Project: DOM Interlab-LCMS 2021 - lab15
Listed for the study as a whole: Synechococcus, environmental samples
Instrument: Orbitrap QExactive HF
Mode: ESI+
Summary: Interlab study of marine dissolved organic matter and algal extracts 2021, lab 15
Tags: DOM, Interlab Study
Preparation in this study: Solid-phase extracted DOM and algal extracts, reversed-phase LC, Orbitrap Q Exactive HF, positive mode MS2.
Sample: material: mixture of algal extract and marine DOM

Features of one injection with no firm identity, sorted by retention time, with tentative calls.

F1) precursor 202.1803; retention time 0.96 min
Small, below 5%: [85.0654; 123.1173 [C9H15+ (C2H9NO2 lost)]; 146.1177 [C7H16NO2+ (C4H8 lost)]; 174.0915; 174.0995; 184.0971; 198.0011]
Medium, 5-20%: [62.0608 [C2H8NO+]]
Large, above 20% of base peak: [102.0918 [C5H12NO+]; 202.1802 [precursor]]
Identity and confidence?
Likely 4-Hydroxy-1-(2-hydroxyethyl)-2,2,6,6-tetramethylpiperidine, CC1(C)CC(O)CC(C)(C)N1CCO (C11H23NO2, [M+H]+).
Candidates for C11H23NO2 [M+H]+, with the chance of each: 4-Hydroxy-1-(2-hydroxyethyl)-2,2,6,6-tetramethylpiperidine, CC1(C)CC(O)CC(C)(C)N1CCO 78%; 1-(2-hydroxyethyl)-2,2,5,6-tetramethylpiperidin-4-ol, CC1C(O)CC(C)(C)N(CCO)C1C 4%; 1-(2-hydroxyethyl)-2,2,5,5-tetramethylpiperidin-4-ol, CC1(C)CN(CCO)C(C)(C)CC1O 4%; none of these 14%

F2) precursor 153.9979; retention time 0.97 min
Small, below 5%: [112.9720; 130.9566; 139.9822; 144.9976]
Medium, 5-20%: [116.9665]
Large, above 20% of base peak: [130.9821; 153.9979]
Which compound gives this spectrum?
Likely inorganic or metal-containing ion.

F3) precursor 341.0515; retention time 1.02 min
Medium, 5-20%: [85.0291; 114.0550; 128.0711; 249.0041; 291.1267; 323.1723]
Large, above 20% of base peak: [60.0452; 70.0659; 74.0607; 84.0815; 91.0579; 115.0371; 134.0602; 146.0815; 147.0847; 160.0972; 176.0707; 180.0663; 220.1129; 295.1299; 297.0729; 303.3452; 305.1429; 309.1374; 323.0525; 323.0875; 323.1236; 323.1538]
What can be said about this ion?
Low-mass fragments fit 128.0711 C6H10NO2+, 114.0550 C5H8NO2+, 85.0291 C4H5O2+, 84.0815 C5H10N+.

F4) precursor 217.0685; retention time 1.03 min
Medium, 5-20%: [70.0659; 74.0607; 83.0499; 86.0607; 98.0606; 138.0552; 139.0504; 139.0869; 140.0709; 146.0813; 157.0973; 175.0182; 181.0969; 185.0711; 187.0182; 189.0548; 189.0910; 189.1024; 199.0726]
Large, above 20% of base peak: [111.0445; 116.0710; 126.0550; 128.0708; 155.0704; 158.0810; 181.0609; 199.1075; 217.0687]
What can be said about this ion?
Low-mass fragments fit 140.0709 C7H10NO2+, 139.0504 C6H7N2O2+, 138.0552 C7H8NO2+, 126.0550 C6H8NO2+, 98.0606 C5H8NO+, 86.0607 C4H8NO+.

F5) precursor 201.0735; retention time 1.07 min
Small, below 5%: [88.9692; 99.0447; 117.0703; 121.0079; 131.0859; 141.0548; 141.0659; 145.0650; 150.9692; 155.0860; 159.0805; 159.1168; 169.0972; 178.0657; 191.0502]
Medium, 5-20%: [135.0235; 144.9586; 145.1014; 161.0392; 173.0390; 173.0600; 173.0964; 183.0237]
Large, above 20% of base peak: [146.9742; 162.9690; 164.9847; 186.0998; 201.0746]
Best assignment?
Probably not a sample metabolite as such: calcium adduct ion, CaC7H17N2S+.

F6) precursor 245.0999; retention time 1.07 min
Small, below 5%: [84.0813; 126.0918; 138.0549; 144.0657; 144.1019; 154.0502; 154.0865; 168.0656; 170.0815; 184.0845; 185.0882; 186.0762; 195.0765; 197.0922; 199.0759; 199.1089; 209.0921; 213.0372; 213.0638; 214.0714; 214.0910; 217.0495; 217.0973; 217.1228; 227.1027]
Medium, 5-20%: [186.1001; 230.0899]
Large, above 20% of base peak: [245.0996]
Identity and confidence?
Low-mass fragments fit 170.0815 C8H12NO3+, 168.0656 C8H10NO3+, 154.0865 C8H12NO2+, 138.0549 C7H8NO2+, 126.0918 C7H12NO+, 84.0813 C5H10N+.

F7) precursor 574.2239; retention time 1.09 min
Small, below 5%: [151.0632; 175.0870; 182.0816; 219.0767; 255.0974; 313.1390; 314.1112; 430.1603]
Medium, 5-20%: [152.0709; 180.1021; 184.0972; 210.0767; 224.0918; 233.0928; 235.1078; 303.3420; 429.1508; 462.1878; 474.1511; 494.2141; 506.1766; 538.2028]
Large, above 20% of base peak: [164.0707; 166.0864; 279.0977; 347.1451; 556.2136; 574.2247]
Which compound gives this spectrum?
Tentative formulas, best first: C24H36N3O13+, score 0.47. Low-mass fragments fit 152.0709 C8H10NO2+.

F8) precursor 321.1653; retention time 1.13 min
Small, below 5%: [58.0659 [C3H8N+]; 110.0604 [C6H8NO+]; 128.0708 [C6H10NO2+]; 138.0551 [C7H8NO2+]; 152.0710 [C8H10NO2+]; 153.0551 [C8H9O3+]; 166.0866 [C9H12NO2+]; 168.0658 [C8H10NO3+]; 177.0658; 187.1078 [C8H15N2O3+]; 212.0921 [C10H14NO4+]; 218.8531; 230.1024 [C10H16NO5+ (C3H9NO2 lost)]; 235.1083 [C12H15N2O3+ (CH10O4 lost)]; 244.1181 [C11H18NO5+ (C2H7NO2 lost)]; 261.1453 [C11H21N2O5+ (C2H4O2 lost)]; 271.1288 [C12H19N2O5+ (CH6O2 lost)]; 298.0509; 303.3265; 303.3476]
Medium, 5-20%: [134.0602 [C8H8NO+]; 194.0810 [C10H12NO3+]; 285.1442; 289.1388; 303.0971; 303.1343; 303.1554 [C13H23N2O6+ (H2O lost)]]
Large, above 20% of base peak: [321.1658 [precursor]]
Which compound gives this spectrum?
C13H25N2O7+; most likely C13H24N2O7 as [M+H]+. No structure assigned.
